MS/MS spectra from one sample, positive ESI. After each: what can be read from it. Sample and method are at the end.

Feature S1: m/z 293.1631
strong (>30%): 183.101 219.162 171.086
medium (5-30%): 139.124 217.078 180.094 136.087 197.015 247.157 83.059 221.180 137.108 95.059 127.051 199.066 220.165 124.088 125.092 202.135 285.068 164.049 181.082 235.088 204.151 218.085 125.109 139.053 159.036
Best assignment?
Tentative composition C14H21N4O3+. This scan alone may not settle the call. tR 1.0 min.
Peak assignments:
m/z 83.059 C4H7N2+
m/z 95.059 C5H7N2+
m/z 125.109 C7H13N2+
m/z 127.051 C5H7N2O2+
m/z 136.087 C7H10N3+
m/z 137.108 C8H13N2+
m/z 139.053 C11H7+
m/z 139.124 C8H15N2+
m/z 171.086 C6H11N4O2+
m/z 183.101 C10H15O3+
m/z 202.135 C12H16N3+ (C2H5NO3 lost)
m/z 204.151 C12H18N3+ (C2H3NO3 lost)
m/z 247.157 C13H19N4O+ (CH2O2 lost)

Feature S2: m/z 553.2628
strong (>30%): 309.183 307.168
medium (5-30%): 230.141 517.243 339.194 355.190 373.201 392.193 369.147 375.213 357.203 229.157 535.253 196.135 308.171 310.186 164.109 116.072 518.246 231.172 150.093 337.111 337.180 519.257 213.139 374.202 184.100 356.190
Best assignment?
Tentative composition C23H41N2O13+. tR 1.1 min.
Peak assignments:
m/z 116.072 C5H10NO2+
m/z 150.093 C9H12NO+
m/z 164.109 C10H14NO+
m/z 196.135 C11H18NO2+
m/z 213.139 C14H17N2+
m/z 229.157 C11H21N2O3+
m/z 230.141 C11H20NO4+
m/z 369.147 C13H25N2O10+
m/z 375.213 C17H31N2O7+
m/z 392.193 C17H30NO9+
m/z 517.243 C23H37N2O11+ (2 H2O lost)
m/z 535.253 C23H39N2O12+ (H2O lost)

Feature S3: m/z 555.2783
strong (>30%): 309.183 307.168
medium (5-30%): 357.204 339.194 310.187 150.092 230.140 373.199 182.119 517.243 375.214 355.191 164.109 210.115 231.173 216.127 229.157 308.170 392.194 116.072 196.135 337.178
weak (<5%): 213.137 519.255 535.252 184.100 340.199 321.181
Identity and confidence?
Precursor loses C6H12O6 to 375.214. By mass alone: 116.072 C5H10NO2+. tR 1.2 min.

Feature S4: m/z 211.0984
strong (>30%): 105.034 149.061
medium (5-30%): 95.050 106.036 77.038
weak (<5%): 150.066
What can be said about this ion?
[M+H]+ of C11H14O4, probably 2-(2-Hydroxyethoxy)ethyl benzoate, O=C(OCCOCCO)c1ccccc1. tR 1.2 min.
Peak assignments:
m/z 77.038 C6H5+ phenyl
m/z 95.050 C6H7O+
m/z 105.034 C7H5O+ benzoyl
m/z 149.061 C9H9O2+ (*CCOC(=O)c1ccccc1)
Chance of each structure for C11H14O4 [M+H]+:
2-(2-Hydroxyethoxy)ethyl benzoate, O=C(OCCOCCO)c1ccccc1: 0.75
not listed: 0.25

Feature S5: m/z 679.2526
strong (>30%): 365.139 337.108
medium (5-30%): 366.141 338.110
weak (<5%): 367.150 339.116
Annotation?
Formula candidates: C40H39O10+ 0.13. tR 1.2 min.

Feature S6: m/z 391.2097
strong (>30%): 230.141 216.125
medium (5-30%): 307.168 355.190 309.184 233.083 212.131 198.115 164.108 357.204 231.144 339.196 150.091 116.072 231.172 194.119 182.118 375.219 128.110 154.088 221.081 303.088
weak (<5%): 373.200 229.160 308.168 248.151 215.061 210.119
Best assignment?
Ion C17H31N2O8+, likely [M+H]+ of C17H30N2O8; structure open. tR 1.3 min.
Peak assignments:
m/z 116.072 C5H10NO2+
m/z 150.091 C9H12NO+
m/z 154.088 C8H12NO2+
m/z 164.108 C10H14NO+
m/z 182.118 C10H16NO2+
m/z 194.119 C11H16NO2+
m/z 216.125 C10H18NO4+
m/z 229.160 C16H21O+
m/z 230.141 C11H20NO4+
m/z 231.172 C11H23N2O3+
m/z 248.151 C11H22NO5+
m/z 307.168 C16H23N2O4+ (CH8O4 lost)
m/z 309.184 C16H25N2O4+ (CH6O4 lost)
m/z 355.190 C17H27N2O6+ (2 H2O lost)
m/z 373.200 C17H29N2O7+ (H2O lost)
Chance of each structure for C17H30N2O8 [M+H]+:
CC(C)CC(NCC(=O)C(O)C(O)C(O)CO)C(=O)N1CCCC1C(=O)O (in silico): 0.17
CCC(C)C(NCC(=O)C(O)C(O)C(O)CO)C(=O)N1CCCC1C(=O)O (in silico): 0.03
not listed: 0.80

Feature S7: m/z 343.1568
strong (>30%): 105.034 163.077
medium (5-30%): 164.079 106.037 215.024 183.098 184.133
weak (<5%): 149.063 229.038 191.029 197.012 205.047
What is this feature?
[M+H]+ of C20H22O5; a weak lead is Di(propylene glycol) dibenzoate, CC(COCC(C)OC(=O)c1ccccc1)OC(=O)c1ccccc1 or something close to it. This scan alone may not settle the call. tR 1.3 min.
Peak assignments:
m/z 105.034 C7H5O+
m/z 163.077 C10H11O2+
Chance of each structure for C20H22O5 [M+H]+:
Di(propylene glycol) dibenzoate, CC(COCC(C)OC(=O)c1ccccc1)OC(=O)c1ccccc1: 0.40
3-(3-benzoyloxypropoxy)propyl benzoate, O=C(OCCCOCCCOC(=O)c1ccccc1)c1ccccc1: 0.18
2-(2-benzoyloxypropoxy)propyl benzoate, CC(COC(=O)c1ccccc1)OCC(C)OC(=O)c1ccccc1: 0.10
3-(2-benzoyloxypropoxy)propyl benzoate, CC(COCCCOC(=O)c1ccccc1)OC(=O)c1ccccc1: 0.09
not listed: 0.23

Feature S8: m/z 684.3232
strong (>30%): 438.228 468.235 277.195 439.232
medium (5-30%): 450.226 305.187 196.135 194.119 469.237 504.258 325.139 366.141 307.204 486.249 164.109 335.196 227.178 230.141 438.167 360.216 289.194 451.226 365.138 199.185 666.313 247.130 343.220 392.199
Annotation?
Formula candidates: C33H50NO14+ 0.60; C40H46NO9+ 0.12. If C33H50NO14+: fragments: 666.313 C33H48NO13+, 504.258 C27H38NO8+, 486.249 C27H36NO7+, 366.141 C14H24NO10+, 365.138 C22H21O5+, 360.216 C21H30NO4+, 307.204 C22H27O+, 305.187 C22H25O+, 289.194 C22H25+, 277.195 C21H25+, 230.141 C11H20NO4+, 227.178 C17H23+, 196.135 C11H18NO2+, 194.119 C11H16NO2+, 164.109 C10H14NO+. Precursor loses C6H12O6 to 504.258. tR 1.4 min.

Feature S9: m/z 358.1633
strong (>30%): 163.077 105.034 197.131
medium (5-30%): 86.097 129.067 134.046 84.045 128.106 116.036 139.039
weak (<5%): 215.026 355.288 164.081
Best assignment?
Ion C15H24N3O7+, likely [M+H]+ of C15H23N3O7; structure open. tR 1.5 min.
Peak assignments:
m/z 84.045 C4H6NO+
m/z 86.097 C5H12N+
m/z 105.034 C7H5O+
m/z 116.036 C4H6NO3+
m/z 128.106 C7H14NO+
m/z 129.067 C5H9N2O2+
m/z 134.046 C4H8NO4+
m/z 139.039 C7H7O3+
m/z 163.077 C10H11O2+
m/z 197.131 C10H17N2O2+

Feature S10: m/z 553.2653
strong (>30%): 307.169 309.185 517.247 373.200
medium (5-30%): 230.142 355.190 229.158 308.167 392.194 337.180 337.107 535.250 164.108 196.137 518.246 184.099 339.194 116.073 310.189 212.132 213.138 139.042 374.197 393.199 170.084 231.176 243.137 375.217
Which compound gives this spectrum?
Precursor loses 2 H2O to 517.247, C6H12O6 to 373.200, C12H20O10 to 229.158. By mass alone: 116.073 C5H10NO2+. tR 1.6 min.

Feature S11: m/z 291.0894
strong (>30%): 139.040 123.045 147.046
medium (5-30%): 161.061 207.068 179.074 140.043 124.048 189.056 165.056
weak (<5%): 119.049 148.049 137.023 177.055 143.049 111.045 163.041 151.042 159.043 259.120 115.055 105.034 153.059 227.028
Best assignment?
[M+H]+ of C15H14O6, probably epicatechin, Oc1cc(O)c2c(c1)OC(c1ccc(O)c(O)c1)C(O)C2. tR 1.6 min.
Peak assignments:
m/z 119.049 C8H7O+
m/z 123.045 C7H7O2+
m/z 139.040 C7H7O3+
m/z 147.046 C9H7O2+
m/z 161.061 C10H9O2+
m/z 165.056 C9H9O3+
m/z 189.056 C11H9O3+
m/z 207.068 C11H11O4+ (C4H4O2 lost)
Chance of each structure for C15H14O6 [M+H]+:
epicatechin, Oc1cc(O)c2c(c1)OC(c1ccc(O)c(O)c1)C(O)C2: 0.82
not listed: 0.18

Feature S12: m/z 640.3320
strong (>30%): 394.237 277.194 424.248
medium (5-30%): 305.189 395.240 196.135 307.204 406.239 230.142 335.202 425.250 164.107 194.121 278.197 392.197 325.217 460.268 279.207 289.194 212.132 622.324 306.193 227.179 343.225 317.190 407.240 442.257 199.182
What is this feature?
Formula candidates: C32H51NO10P+ 0.17; C36H50NO7S+ 0.13. tR 1.6 min.

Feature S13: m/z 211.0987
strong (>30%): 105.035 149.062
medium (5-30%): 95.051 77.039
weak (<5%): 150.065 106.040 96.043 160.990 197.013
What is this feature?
[M+H]+ of C11H14O4, probably 2-(2-Hydroxyethoxy)ethyl benzoate, O=C(OCCOCCO)c1ccccc1. tR 1.7 min.
Peak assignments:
m/z 77.039 C6H5+ phenyl
m/z 95.051 C6H7O+
m/z 105.035 C7H5O+ benzoyl
m/z 149.062 C9H9O2+ (*CCOC(=O)c1ccccc1)
Chance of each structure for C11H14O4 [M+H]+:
2-(2-Hydroxyethoxy)ethyl benzoate, O=C(OCCOCCO)c1ccccc1: 0.75
not listed: 0.25

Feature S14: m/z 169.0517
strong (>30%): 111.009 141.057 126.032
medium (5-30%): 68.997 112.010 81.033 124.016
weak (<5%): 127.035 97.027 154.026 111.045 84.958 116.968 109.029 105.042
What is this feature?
Tentatively 2,6-Dimethoxyquinone, COC1=CC(=O)C=C(OC)C1=O (C8H8O4, [M+H]+). tR 1.8 min.
Peak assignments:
m/z 68.997 C3HO2+
m/z 81.033 C5H5O+ (C3H4O3 lost)
m/z 111.009 C5H3O3+ (C3H6O lost)
Chance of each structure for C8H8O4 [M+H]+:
2,6-Dimethoxyquinone, COC1=CC(=O)C=C(OC)C1=O: 0.60
2,5-Dimethoxy-1,4-benzoquinone, COC1=CC(=O)C(OC)=CC1=O: 0.14
4,5-dimethoxycyclohexa-3,5-diene-1,2-dione, COC1=CC(=O)C(=O)C=C1OC: 0.05
3,5-dimethoxycyclohexa-3,5-diene-1,2-dione, COC1=CC(=O)C(=O)C(OC)=C1: 0.04
not listed: 0.17

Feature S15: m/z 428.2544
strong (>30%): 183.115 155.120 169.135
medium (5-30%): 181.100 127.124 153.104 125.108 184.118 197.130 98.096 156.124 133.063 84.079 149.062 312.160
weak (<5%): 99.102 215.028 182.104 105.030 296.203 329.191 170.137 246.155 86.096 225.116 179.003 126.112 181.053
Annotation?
Ion C19H34N5O6+, likely [M+H]+ of C19H33N5O6; structure open. tR 1.8 min.
Peak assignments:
m/z 98.096 C6H12N+
m/z 125.108 C7H13N2+
m/z 127.124 C7H15N2+
m/z 153.104 C8H13N2O+
m/z 155.120 C8H15N2O+
m/z 169.135 C9H17N2O+
m/z 181.100 C14H13+
m/z 183.115 C9H15N2O2+
m/z 197.130 C10H17N2O2+

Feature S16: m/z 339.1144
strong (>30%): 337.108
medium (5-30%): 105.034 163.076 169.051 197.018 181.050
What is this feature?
Tentatively Diethylene glycol dibenzoate, O=C(OCCOCCOC(=O)c1ccccc1)c1ccccc1 (C18H18O5, [M+Na]+). The selected precursor is its M+2 isotope peak. tR 1.8 min.

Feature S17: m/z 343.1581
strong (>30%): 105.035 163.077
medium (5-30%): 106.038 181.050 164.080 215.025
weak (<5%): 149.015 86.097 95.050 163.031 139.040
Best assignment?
Tentatively Di(propylene glycol) dibenzoate, CC(COCC(C)OC(=O)c1ccccc1)OC(=O)c1ccccc1 (C20H22O5, [M+H]+). tR 1.8 min.
Peak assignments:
m/z 105.035 C7H5O+
m/z 163.077 C10H11O2+
m/z 181.050 C9H9O4+
Chance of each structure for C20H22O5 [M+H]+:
Di(propylene glycol) dibenzoate, CC(COCC(C)OC(=O)c1ccccc1)OC(=O)c1ccccc1: 0.60
2-(2-benzoyloxypropoxy)propyl benzoate, CC(COC(=O)c1ccccc1)OCC(C)OC(=O)c1ccccc1: 0.11
3-(3-benzoyloxypropoxy)propyl benzoate, O=C(OCCCOCCCOC(=O)c1ccccc1)c1ccccc1: 0.10
2-(1-benzoyloxypropan-2-yloxy)propyl benzoate, CC(COC(=O)c1ccccc1)OC(C)COC(=O)c1ccccc1: 0.09
not listed: 0.10

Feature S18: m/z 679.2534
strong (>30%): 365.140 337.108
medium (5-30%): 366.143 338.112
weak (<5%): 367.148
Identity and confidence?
Formula candidates: C40H39O10+ 0.22. tR 1.8 min.

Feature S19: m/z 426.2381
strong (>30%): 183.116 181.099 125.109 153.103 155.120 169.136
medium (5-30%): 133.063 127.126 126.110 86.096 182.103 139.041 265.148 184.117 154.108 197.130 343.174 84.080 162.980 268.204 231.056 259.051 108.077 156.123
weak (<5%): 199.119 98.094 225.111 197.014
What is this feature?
By mass alone: 125.109 C7H13N2+, 86.096 C5H12N+, 84.080 C5H10N+. tR 1.9 min.

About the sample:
Species: Homo sapiens
Mass spectrometer: maXis
Preparation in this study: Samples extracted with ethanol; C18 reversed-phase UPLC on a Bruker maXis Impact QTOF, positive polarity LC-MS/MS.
Method: C18 RP-UPLC maXis Impact positive mode
Material: feces
Clinical group: healthy late preterm infant
Repository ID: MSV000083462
